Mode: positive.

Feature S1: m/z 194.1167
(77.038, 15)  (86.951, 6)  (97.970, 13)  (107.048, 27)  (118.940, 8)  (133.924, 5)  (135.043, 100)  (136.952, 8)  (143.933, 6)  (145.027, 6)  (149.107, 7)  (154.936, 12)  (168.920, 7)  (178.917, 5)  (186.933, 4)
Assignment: Composition C11H16NO2+; not identified further. This scan alone may not settle the call. Estimated probability 0.96. RT 1.0 min.
Annotated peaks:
- m/z 77.038 C6H5+
- m/z 107.048 C7H7O+ (C4H9NO lost)
- m/z 135.043 C8H7O2+ (C3H9N lost)

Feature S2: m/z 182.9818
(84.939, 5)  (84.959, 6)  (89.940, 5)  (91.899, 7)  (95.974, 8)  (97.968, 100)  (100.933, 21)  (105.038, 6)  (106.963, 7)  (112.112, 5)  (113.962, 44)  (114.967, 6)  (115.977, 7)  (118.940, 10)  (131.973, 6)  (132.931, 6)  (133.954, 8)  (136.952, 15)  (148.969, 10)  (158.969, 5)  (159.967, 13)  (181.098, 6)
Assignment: Likely inorganic or metal-containing ion. Estimated probability 0.65. RT 1.2 min.

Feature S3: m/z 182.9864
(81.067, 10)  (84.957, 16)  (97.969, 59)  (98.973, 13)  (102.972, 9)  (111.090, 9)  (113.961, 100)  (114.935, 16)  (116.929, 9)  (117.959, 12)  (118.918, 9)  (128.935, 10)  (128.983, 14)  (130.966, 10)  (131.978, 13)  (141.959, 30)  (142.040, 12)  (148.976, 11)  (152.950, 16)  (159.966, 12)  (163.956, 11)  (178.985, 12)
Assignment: Likely inorganic or metal-containing ion. Estimated probability 0.65. RT 1.4 min.

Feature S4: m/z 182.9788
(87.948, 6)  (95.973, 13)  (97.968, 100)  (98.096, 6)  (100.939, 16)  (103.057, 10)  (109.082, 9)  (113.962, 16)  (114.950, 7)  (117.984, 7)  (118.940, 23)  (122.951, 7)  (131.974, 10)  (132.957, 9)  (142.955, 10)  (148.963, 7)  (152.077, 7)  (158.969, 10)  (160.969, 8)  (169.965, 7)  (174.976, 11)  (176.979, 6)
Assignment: Likely inorganic or metal-containing ion. Estimated probability 0.65. RT 1.8 min.

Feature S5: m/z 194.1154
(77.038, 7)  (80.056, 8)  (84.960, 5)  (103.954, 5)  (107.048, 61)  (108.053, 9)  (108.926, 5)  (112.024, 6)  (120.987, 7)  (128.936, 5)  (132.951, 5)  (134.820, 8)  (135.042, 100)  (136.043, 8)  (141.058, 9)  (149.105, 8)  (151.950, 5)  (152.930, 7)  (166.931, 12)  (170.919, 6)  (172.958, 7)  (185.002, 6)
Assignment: Losses from the precursor: C3H9N to 135.042. Low-mass fragments fit 77.038 C6H5+. RT 2.2 min.

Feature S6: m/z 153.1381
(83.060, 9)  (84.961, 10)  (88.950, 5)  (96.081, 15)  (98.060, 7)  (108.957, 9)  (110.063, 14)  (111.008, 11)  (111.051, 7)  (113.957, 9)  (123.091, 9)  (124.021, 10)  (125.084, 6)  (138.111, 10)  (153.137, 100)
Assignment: Ion formula probably C9H17N2+. This scan alone may not settle the call. RT 2.3 min.

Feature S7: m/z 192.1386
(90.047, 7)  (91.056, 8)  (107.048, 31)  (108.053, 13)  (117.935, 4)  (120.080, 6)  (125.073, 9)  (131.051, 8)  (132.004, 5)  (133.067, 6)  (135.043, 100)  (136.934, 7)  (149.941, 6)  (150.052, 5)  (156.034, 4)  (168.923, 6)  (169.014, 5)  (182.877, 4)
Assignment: Composition C12H18NO+; not identified further. This scan alone may not settle the call. Much of the strong signal is not assigned to this ion. RT 2.3 min.

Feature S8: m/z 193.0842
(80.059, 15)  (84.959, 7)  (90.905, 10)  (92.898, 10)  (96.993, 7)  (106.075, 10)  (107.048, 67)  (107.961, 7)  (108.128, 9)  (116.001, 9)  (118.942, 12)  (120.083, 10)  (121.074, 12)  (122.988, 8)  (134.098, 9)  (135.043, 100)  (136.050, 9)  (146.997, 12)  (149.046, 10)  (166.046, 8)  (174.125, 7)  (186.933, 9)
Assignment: Ion formula probably C9H14NaO3+. This scan alone may not settle the call. RT 2.6 min.

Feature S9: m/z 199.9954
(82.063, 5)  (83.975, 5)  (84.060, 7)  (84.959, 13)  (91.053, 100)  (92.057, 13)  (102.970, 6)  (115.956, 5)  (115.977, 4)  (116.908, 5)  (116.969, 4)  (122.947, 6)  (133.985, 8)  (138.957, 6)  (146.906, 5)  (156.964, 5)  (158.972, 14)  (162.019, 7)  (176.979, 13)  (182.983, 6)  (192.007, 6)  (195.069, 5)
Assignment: Likely inorganic or metal-containing ion. Estimated probability 0.65. RT 2.7 min.

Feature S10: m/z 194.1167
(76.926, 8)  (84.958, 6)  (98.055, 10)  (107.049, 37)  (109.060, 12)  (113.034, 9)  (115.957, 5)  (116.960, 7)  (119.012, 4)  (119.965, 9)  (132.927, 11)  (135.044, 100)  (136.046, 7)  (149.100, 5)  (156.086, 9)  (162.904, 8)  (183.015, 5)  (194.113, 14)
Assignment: Composition C11H16NO2+; not identified further. This scan alone may not settle the call. Estimated probability 0.98. RT 2.8 min.
Ranked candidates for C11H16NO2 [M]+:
- 0.24 (4-carboxyphenyl)methyl-trimethylazanium, C[N+](C)(C)Cc1ccc(C(=O)O)cc1
- 0.76 something else
Annotated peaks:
- m/z 107.049 C7H7O+ (C4H9NO lost)
- m/z 135.044 C8H7O2+ (C3H9N lost)

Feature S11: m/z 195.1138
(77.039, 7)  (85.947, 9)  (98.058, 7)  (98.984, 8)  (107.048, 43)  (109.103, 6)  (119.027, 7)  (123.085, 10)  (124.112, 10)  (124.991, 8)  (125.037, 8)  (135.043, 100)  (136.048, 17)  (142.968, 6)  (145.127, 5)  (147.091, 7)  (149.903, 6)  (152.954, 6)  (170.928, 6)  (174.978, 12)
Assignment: Composition C10H15N2O2+; not identified further. This scan alone may not settle the call. Estimated probability 0.92. RT 2.8 min.
Annotated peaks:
- m/z 77.039 C6H5+
- m/z 107.048 C7H7O+ (C3H8N2O lost)
- m/z 124.112 C8H14N+ (C2HNO2 lost)
- m/z 135.043 C8H7O2+ (C2H8N2 lost)
- m/z 147.091 C9H11N2+ (CH4O2 lost)

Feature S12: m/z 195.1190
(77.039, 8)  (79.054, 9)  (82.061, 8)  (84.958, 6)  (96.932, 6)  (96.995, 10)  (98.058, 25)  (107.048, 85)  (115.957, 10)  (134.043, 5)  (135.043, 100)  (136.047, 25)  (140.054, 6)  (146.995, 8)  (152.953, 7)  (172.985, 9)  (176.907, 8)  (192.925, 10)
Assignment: Low-mass fragments fit 79.054 C6H7+, 77.039 C6H5+. RT 3.0 min.

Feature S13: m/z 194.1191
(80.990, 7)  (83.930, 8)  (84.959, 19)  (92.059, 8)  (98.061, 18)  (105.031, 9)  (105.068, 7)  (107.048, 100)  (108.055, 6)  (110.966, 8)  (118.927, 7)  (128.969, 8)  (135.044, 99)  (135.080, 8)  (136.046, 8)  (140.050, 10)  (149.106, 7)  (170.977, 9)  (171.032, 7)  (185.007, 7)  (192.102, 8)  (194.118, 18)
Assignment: Not annotated. RT 3.0 min.

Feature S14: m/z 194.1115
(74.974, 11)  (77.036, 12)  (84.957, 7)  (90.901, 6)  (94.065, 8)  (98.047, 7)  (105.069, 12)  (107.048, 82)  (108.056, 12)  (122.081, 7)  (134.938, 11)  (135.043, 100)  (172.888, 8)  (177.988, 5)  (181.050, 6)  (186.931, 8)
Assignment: Low-mass fragments fit 122.081 C4H12NO3+. RT 3.5 min.

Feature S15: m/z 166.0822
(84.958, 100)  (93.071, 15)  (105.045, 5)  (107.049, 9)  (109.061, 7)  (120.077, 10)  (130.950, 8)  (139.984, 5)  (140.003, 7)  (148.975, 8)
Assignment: Losses from the precursor: CH2O2 to 120.077. Low-mass fragments fit 93.071 C7H9+. RT 3.6 min.

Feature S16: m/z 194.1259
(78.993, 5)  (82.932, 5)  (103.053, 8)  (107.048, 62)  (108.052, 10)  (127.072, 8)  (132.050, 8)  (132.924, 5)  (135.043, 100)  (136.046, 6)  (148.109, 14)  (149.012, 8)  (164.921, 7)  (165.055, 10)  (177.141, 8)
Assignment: Composition C12H17O2+; not identified further. The selected precursor is its M+1 isotope peak. RT 3.6 min.

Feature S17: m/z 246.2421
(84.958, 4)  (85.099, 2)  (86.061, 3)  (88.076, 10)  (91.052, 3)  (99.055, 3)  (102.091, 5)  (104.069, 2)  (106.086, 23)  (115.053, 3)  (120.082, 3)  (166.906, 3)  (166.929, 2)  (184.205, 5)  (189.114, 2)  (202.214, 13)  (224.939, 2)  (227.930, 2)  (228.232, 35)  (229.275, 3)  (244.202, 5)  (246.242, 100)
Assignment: Composition C14H32NO2+; not identified further. This scan alone may not settle the call. Estimated probability 0.97. RT 3.7 min.
Ranked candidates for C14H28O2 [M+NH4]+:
- 0.30 Myristic acid, CCCCCCCCCCCCCC(=O)O
- 0.70 something else
Annotated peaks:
- m/z 86.061 C4H8NO+
- m/z 88.076 C4H10NO+
- m/z 102.091 C5H12NO+
- m/z 106.086 C4H12NO2+
- m/z 228.232 C14H30NO+ (H2O lost)
- m/z 246.242 precursor

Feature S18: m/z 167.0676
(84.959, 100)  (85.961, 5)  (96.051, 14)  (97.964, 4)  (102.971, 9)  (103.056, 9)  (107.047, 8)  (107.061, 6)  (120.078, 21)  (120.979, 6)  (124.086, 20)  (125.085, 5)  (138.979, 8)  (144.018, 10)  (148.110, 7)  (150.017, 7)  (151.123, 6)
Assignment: Likely inorganic or metal-containing ion. This scan alone may not settle the call. Estimated probability 0.74. RT 3.7 min.

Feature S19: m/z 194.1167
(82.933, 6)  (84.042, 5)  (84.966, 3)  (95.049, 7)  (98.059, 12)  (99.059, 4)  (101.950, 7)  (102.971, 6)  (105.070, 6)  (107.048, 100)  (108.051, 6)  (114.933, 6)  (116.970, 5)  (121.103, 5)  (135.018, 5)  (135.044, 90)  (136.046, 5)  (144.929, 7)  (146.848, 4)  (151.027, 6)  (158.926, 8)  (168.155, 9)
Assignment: Composition C11H16NO2+; not identified further. This scan alone may not settle the call. Estimated probability 0.97. RT 4.2 min.
Annotated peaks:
- m/z 95.049 C6H7O+ (C5H9NO lost)
- m/z 105.070 C8H9+ (C3H7NO2 lost)
- m/z 107.048 C7H7O+ (C4H9NO lost)
- m/z 135.044 C8H7O2+ (C3H9N lost)

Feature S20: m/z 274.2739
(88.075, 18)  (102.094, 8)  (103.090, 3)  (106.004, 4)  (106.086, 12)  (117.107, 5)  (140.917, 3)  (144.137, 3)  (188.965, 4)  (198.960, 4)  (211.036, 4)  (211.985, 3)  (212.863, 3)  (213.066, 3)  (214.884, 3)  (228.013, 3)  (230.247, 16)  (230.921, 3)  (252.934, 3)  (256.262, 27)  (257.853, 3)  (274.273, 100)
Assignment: [M+H]+ of C16H35NO2; a weak lead is Lauryldiethanolamine, CCCCCCCCCCCCN(CCO)CCO or something close to it. Estimated probability 0.61. RT 4.4 min.
Ranked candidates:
- 0.61 Lauryldiethanolamine, CCCCCCCCCCCCN(CCO)CCO as [M+H]+
- 0.16 Palmitic acid, CCCCCCCCCCCCCCCC(=O)O as [M+NH4]+
- 0.23 something else
Annotated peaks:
- m/z 88.075 C4H10NO+
- m/z 106.086 C4H12NO2+
- m/z 230.247 C14H32NO+ (C2H4O lost)
- m/z 256.262 C16H34NO+ (H2O lost)
- m/z 274.273 precursor

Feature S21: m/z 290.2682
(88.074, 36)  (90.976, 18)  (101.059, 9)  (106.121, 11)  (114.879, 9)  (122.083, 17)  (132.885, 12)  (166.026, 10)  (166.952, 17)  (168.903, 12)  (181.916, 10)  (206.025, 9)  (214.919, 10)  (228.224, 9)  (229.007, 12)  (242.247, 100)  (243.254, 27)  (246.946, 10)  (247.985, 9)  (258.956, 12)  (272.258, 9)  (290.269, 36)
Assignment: Ion formula probably C16H36NO3+. RT 4.5 min.

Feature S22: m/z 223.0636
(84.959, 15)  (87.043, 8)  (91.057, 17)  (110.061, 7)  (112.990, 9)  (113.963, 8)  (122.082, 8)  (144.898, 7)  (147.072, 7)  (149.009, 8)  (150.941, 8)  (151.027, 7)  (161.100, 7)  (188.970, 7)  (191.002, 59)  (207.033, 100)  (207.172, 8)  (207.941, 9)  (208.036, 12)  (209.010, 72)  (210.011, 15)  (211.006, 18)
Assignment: Ion formula probably C9H19S3+. This scan alone may not settle the call. Much of the strong signal is not assigned to this ion. RT 4.5 min.

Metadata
Instrument: maXis
Run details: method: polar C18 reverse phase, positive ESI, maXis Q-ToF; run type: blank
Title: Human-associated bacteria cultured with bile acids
